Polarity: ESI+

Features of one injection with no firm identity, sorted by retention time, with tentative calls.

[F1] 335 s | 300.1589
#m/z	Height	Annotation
226.1230	16	C15H16NO+ (C3H6O2 lost)
239.1299	9	C16H17NO+•
240.1383	9	C16H18NO+ (C2H4O2 lost)
254.1537	68	C17H20NO+ (CH2O2 lost)
255.1562	5
256.0967	14	C15H14NO3+ (C3H8 lost)
285.1358	14	C17H19NO3+•
300.1589	100	C18H22NO3+ precursor
Assignment: Tentative composition C18H22NO3+. A better scan would help confirm this.

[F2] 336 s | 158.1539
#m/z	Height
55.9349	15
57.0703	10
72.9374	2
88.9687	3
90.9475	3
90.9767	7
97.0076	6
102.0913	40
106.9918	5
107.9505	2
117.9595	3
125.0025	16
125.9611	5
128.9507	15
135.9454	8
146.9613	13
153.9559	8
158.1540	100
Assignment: Likely formula C9H19NO ([M+H]+, ion C9H20NO+).

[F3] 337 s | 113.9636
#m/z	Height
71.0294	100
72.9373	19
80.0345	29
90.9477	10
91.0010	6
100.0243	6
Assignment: Probably not a sample metabolite as such: iron adduct ion, FeC2H4NO+. A better scan would help confirm this.

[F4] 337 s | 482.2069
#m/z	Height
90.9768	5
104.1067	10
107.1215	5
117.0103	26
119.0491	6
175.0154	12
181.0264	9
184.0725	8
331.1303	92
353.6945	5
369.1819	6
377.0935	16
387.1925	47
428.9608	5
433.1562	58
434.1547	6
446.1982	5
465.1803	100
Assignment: Tentative composition C20H38NO8P2+.

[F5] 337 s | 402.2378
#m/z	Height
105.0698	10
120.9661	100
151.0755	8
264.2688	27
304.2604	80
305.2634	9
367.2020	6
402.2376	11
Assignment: Ion formula C18H38NNaO5P+; adduct and structure open.

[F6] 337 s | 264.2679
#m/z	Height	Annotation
55.0548	1	C4H7+
57.0704	11	C4H9+
79.0544	1	C6H7+ (C12H27N lost)
81.0700	1	C6H9+ (C12H25N lost)
82.0652	14	C5H8N+ (C13H26 lost)
93.0698	2	C7H9+ (C11H25N lost)
95.0855	1	C7H11+ (C11H23N lost)
96.0807	2	C6H10N+ (C12H24 lost)
109.1012	1	C8H13+ (C10H21N lost)
119.0489	2
135.0028	6
135.0439	2
149.0949	1
158.9979	1
163.1111	1
191.1078	2
205.1593	1
264.2682	100	C18H34N+ precursor
Assignment: Tentative composition C18H34N+.

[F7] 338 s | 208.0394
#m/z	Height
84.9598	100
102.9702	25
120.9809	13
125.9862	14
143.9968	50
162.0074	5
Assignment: Probably not a sample metabolite as such: calcium adduct ion, CaC7H10N3O2+.

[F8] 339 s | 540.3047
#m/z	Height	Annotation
67.0546	10	C5H7+
81.0700	15	C6H9+
86.0965	38	C5H12N+
93.0700	9	C7H9+
95.0856	11	C7H11+
104.1069	7	C5H14NO+
146.9818	100	C2H5NaO4P+
335.2585	25	C21H35O3+
357.2410	7
481.2339	35	C23H39NaO7P+ (C3H9N lost)
482.2356	8
540.3041	14	C26H48NNaO7P+ precursor
Assignment: A weak lead: LPC 18:3, C26H48NO7P, [M+Na]+.

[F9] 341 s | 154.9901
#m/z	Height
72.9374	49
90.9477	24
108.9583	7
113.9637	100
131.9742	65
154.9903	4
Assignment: Likely inorganic or metal-containing ion.

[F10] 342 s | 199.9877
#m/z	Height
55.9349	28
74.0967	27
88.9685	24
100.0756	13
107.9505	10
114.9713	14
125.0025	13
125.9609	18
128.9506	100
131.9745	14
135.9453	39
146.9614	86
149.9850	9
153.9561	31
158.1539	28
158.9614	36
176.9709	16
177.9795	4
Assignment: Likely inorganic or metal-containing ion.

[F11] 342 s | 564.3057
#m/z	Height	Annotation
67.0546	8	C5H7+
79.0544	7	C6H7+
81.0700	7	C6H9+
86.0965	44	C5H12N+
91.0542	9	C7H7+
93.0699	8	C7H9+
95.0856	6	C7H11+
104.1071	5	C5H14NO+
105.0698	4	C8H9+
117.0697	4	C9H9+
119.0855	5	C9H11+
131.0858	6	C10H11+
146.9818	100	C2H5NaO4P+
359.2586	8	C23H35O3+
381.2402	21
505.2325	36	C25H39NaO7P+ (C3H9N lost)
506.2346	5
564.3061	10	C28H48NNaO7P+ precursor
Assignment: Probably LPC 20:5, C28H48NO7P, as [M+Na]+.

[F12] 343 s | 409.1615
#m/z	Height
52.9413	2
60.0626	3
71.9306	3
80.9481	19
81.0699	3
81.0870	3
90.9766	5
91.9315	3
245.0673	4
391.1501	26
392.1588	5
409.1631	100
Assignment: Neutral losses: H2O to 391.1501. Low-mass fragments fit 81.0699 C6H9+.

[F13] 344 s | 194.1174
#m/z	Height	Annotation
58.0656	16	C3H8N+ (C8H8O2 lost)
107.0490	3	C7H7O+ (C4H9NO lost)
135.0440	54	C8H7O2+ (C3H9N lost)
194.1175	100	C11H16NO2+ precursor
Assignment: Tentatively (4-carboxyphenyl)methyl-trimethylazanium, C[N+](C)(C)Cc1ccc(C(=O)O)cc1 (C11H16NO2, [M]+).
Structure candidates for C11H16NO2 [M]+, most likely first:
- 0.58 (4-carboxyphenyl)methyl-trimethylazanium, C[N+](C)(C)Cc1ccc(C(=O)O)cc1
- 0.06 (3-carboxyphenyl)methyl-trimethylazanium, C[N+](C)(C)Cc1cccc(C(=O)O)c1
- 0.36 something else

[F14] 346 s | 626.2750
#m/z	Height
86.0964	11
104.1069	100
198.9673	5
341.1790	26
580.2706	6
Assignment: Low-mass fragments fit 104.1069 C5H14NO+, 86.0964 C5H12N+.

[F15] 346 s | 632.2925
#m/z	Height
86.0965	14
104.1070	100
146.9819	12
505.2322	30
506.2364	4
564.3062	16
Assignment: Low-mass fragments fit 104.1070 C5H14NO+, 86.0965 C5H12N+.

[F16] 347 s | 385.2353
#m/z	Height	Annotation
83.0492	7	C5H7O+
85.0286	6	C4H5O2+
105.0699	100	C8H9+
111.0441	14	C6H7O2+
119.0492	9	C8H7O+
121.0650	19	C8H9O+
129.0546	5	C6H9O3+
232.9285	13
242.9352	4
247.0955	8
249.1111	9
250.9400	4
385.2345	67	C22H34NaO4+ precursor
Assignment: Tentative composition C22H34NaO4+. A better scan would help confirm this.

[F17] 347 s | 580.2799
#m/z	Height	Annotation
86.0965	16	C5H12N+
104.1069	100	C5H14NO+
521.2064	11	C25H39KO7P+ (C3H9N lost)
Assignment: A weak lead: LPC 20:5, C28H48NO7P, [M+K]+.

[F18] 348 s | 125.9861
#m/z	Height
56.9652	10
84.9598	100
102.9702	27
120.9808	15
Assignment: Probably not a sample metabolite as such: calcium adduct ion, CaC3H4NO2+.

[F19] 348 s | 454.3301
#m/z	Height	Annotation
86.0965	9	C5H12N+
104.1069	100	C5H14NO+
124.9998	5	C2H6O4P+
140.0682	6
184.0733	13	C5H15NO4P+
454.3290	16	C22H49NO6P+ precursor
Assignment: Probably LPC O-14:0, C22H48NO6P, as [M+H]+.

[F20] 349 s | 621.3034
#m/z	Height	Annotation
67.0546	29	C5H7+
69.0702	15	C5H9+
79.0544	23	C6H7+
81.0700	31	C6H9+
91.0542	27	C7H7+
93.0699	38	C7H9+
95.0855	32	C7H11+
104.1069	16
105.0698	27	C8H9+
107.0855	14	C8H11+
119.0856	31	C9H11+
121.1011	17	C9H13+
129.0542	18	C6H9O3+
131.0856	17	C10H11+
133.1015	25	C10H13+
203.1791	23	C15H23+
269.2258	19	C20H29+
361.2739	100	C23H37O3+
Assignment: A weak lead: LPI 20:4, C29H49O12P, [M+H]+.

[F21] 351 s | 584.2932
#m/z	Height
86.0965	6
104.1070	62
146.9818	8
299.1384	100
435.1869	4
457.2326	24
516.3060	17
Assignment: Low-mass fragments fit 104.1070 C5H14NO+, 86.0965 C5H12N+.

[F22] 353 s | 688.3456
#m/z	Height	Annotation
62.0605	19	C2H8NO+
67.0546	29	C5H7+
79.0544	28	C6H7+
81.0701	19	C6H9+
86.0601	69	C4H8NO+
91.0543	34	C7H7+
93.0698	28	C7H9+
97.0284	26	C5H5O2+
105.0699	20	C8H9+
110.0600	32	C6H8NO+
119.0855	17	C9H11+
122.0600	32	C7H8NO+
140.0706	42	C7H10NO2+
152.0706	48	C8H10NO2+
170.0811	32	C8H12NO3+
188.0918	30	C8H14NO4+
385.2736	100	C25H37O3+
386.2763	17
Assignment: [M+H]+ of C33H54NO12P; a weak lead is CCC=CCC=CCC=CCC=CCC=CCC=CCCC(=O)OC(CO)COP(=O)(O)OCCNCC1(O)OCC(O)C(O)C1O or something close to it.
Structure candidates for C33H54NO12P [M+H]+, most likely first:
- 0.30 CCC=CCC=CCC=CCC=CCC=CCC=CCCC(=O)OCC(O)COP(=O)(O)OCCNCC1(O)OCC(O)C(O)C1O
- 0.29 CCC=CCC=CCC=CCC=CCC=CCC=CCCC(=O)OC(CO)COP(=O)(O)OCCNCC1(O)OCC(O)C(O)C1O
- 0.41 something else

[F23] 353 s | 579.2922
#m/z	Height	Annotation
67.0545	18	C5H7+
81.0701	27	C6H9+
83.0855	8	C6H11+
93.0700	10	C7H9+
95.0856	30	C7H11+
98.9842	37	H4O4P+
104.1070	74
109.1014	18	C8H13+
121.1014	9	C9H13+
123.1167	8	C9H15+
133.1016	7	C10H13+
155.0105	100	C3H8O5P+
161.1325	7	C12H17+
198.9681	7
245.2264	13	C18H29+
263.2367	22	C18H31O+
317.0631	8	C9H18O10P+
337.2733	59	C21H37O3+
Assignment: A weak lead: LPI 18:2, C27H49O12P, [M+H-H2O]+.

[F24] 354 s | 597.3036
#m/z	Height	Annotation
67.0545	17	C5H7+
69.0702	12	C5H9+
79.0544	6	C6H7+
81.0700	27	C6H9+
83.0856	9	C6H11+
93.0699	9	C7H9+
95.0855	22	C7H11+
98.9841	19	H4O4P+
107.0855	6	C8H11+
109.1011	12	C8H13+
121.1012	9	C9H13+
123.1168	6	C9H15+
135.1168	6	C10H15+
155.0104	35	C3H8O5P+
245.2265	5	C18H29+
263.2368	10	C18H31O+
337.2734	100	C21H37O3+
338.2766	13
Assignment: A weak lead: LPI 18:2, C27H49O12P, [M+H]+.

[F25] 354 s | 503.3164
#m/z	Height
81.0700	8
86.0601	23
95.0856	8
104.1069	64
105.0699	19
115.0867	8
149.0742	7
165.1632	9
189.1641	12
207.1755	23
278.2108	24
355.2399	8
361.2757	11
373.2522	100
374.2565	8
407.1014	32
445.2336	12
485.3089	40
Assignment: Low-mass fragments fit 165.1632 C12H21+, 115.0867 C5H11N2O+, 105.0699 C8H9+, 104.1069 C5H14NO+, 95.0856 C7H11+, 86.0601 C4H8NO+, 81.0700 C6H9+.
